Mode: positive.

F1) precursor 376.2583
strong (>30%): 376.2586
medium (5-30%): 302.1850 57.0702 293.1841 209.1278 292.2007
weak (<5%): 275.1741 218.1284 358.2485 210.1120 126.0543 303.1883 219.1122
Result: Fragments: 302.1850 C17H24N3O2+, 57.0702 C4H9+. [M+H]+ of C21H33N3O3, probably CC(C)(C)C(=O)Nc1cc(NC(=O)C(C)(C)C)cc(NC(=O)C(C)(C)C)c1. Class: Benzene and substituted derivatives. Estimated probability 0.75. It comes off at 320 s.
Candidates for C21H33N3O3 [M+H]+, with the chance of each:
  CC(C)(C)C(=O)Nc1cc(NC(=O)C(C)(C)C)cc(NC(=O)C(C)(C)C)c1 75%
  other 25%

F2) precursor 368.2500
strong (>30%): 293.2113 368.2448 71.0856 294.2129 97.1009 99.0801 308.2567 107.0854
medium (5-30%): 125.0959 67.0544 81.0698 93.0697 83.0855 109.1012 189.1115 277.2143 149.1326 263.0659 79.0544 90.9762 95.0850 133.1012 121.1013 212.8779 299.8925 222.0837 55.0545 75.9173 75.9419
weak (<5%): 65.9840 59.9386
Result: Ion formula probably C21H35O5+. The selected precursor is its M+1 isotope peak. Estimated probability 0.77. It comes off at 327 s.

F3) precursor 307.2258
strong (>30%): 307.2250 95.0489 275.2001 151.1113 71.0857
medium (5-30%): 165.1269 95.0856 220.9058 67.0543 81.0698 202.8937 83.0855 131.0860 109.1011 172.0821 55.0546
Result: Peaks explained: 275.2001 C18H27O2+, 151.1113 C10H15O+, 95.0489 C6H7O+. Ion formula probably C19H31O3+. Estimated probability 0.79. It comes off at 328 s.

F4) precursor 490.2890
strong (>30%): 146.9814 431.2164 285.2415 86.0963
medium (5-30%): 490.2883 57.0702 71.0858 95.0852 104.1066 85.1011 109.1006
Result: Fragment formulas: 431.2164 C19H37NaO7P+, 285.2415 C17H33O3+, 146.9814 C2H5NaO4P+, 86.0963 C5H12N+, 71.0858 C5H11+, 57.0702 C4H9+. Tentatively the lipid LPC 14:0 (C22H46NO7P, [M+Na]+). Estimated probability 0.67. It comes off at 332 s.

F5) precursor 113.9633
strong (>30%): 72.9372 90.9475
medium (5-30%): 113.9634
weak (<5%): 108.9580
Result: Reads as iron adduct ion (FeC2H4NO+). Estimated probability 0.97. It comes off at 333 s.

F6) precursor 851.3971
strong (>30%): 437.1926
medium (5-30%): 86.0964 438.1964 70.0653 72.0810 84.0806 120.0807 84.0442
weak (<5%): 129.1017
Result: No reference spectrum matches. Formula: undetermined. Low-mass fragments fit 120.0807 C8H10N+, 86.0964 C5H12N+, 84.0806 C5H10N+, 72.0810 C4H10N+, 70.0653 C4H8N+. It comes off at 334 s.

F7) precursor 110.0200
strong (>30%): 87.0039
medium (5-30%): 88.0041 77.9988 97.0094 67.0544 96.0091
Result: Reads as magnesium adduct ion (MgC2H4N3O+). Estimated probability 0.91. It comes off at 336 s.

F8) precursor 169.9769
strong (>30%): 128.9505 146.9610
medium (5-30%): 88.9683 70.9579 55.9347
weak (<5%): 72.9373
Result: Likely inorganic or metal-containing ion. Estimated probability 0.80. It comes off at 336 s.

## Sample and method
Source: Mus musculus
MS platform: Q Exactive
Preparation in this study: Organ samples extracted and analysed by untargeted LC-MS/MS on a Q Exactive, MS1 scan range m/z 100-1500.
Material: thymus
Sex: female
Dataset: ABX 3D Mouse Plates 22-28
Tags: 3DMouse
Accession: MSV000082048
